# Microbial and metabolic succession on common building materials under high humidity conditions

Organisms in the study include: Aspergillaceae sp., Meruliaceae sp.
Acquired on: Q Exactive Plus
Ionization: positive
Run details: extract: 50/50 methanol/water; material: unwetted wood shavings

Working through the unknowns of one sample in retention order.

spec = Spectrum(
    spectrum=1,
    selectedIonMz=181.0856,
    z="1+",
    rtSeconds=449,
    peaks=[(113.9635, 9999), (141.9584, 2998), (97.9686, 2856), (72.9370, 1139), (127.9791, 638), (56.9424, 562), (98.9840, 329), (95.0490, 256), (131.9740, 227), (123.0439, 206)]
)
Ion formula C10H13O3+; adduct and structure open. Much of the strong signal is not assigned to this ion.

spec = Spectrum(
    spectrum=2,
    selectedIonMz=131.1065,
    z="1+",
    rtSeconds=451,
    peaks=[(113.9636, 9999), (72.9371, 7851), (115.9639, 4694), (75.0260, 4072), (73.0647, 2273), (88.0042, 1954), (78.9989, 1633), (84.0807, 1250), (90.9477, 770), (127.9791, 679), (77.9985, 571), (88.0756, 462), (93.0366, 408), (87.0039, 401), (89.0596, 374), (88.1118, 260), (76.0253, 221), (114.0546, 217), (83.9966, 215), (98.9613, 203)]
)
Fragments with one fitting formula: 84.0807 C5H10N+, 73.0647 C4H9O+.

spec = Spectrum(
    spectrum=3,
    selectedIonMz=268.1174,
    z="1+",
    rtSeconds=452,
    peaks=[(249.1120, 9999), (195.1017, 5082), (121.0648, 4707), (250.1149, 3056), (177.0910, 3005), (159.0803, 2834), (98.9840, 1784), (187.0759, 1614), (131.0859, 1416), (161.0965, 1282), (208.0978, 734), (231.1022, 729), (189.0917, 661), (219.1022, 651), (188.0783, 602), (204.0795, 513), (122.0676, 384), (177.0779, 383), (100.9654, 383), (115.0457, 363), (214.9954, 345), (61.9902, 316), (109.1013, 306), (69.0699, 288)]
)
Best ion formula, uncertain: C13H18NO5+. Estimated probability 0.81.
Fragment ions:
  121.0648: C8H9O+
  131.0859: C10H11+
  159.0803: C11H11O+
  161.0965: C11H13O+
  177.0910: C11H13O2+
  187.0759: C12H11O2+
  195.1017: C11H15O3+

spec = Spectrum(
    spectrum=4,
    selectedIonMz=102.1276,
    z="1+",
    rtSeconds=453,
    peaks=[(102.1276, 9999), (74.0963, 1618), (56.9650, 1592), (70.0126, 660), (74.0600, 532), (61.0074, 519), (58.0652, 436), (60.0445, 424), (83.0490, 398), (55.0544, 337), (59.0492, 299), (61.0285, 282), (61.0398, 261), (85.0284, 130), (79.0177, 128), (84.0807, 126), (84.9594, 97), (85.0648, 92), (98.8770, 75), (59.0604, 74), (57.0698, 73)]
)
Tentatively Triethylamine, CCN(CC)CC (C6H15N, [M+H]+).

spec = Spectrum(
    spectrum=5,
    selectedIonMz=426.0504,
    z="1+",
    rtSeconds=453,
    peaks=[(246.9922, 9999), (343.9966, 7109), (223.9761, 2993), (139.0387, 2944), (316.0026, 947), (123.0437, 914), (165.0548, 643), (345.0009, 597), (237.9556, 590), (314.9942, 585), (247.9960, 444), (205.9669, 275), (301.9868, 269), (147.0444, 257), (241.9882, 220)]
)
Fragments with one fitting formula: 139.0387 C7H7O3+, 123.0437 C7H7O2+.

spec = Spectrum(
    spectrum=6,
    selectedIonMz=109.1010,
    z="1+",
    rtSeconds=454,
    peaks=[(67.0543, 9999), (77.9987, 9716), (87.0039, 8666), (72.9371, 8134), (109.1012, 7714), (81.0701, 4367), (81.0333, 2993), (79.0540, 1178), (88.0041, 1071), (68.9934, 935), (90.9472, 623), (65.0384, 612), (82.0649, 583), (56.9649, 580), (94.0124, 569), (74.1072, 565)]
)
Best ion formula, uncertain: C8H13+.

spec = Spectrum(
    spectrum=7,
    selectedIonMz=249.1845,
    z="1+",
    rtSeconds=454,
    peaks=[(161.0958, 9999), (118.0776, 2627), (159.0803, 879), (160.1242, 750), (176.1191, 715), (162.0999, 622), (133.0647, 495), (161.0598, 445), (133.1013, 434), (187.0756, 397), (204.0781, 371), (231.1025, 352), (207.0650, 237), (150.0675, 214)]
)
Ion C16H25O2+, likely [M+H]+ of C16H24O2; structure open. Estimated probability 0.77.
Fragment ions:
  118.0776: C9H10+•
  133.0647: C9H9O+
  133.1013: C10H13+
  161.0958: C11H13O+

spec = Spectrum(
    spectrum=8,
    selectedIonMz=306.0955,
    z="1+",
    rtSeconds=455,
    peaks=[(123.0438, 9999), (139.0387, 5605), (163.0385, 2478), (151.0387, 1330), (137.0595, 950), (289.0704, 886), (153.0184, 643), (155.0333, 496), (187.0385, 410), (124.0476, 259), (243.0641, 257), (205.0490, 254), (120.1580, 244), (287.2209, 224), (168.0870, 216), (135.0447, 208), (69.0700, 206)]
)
Ion C15H16NO6+, likely [M+NH4]+ of C15H12O6; structure open. Estimated probability 0.72.
Fragment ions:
  123.0438: C7H7O2+
  137.0595: C8H9O2+
  139.0387: C7H7O3+
  151.0387: C8H7O3+
  153.0184: C7H5O4+
  155.0333: C7H7O4+
  163.0385: C9H7O3+
  187.0385: C11H7O3+
  289.0704: C15H13O6+
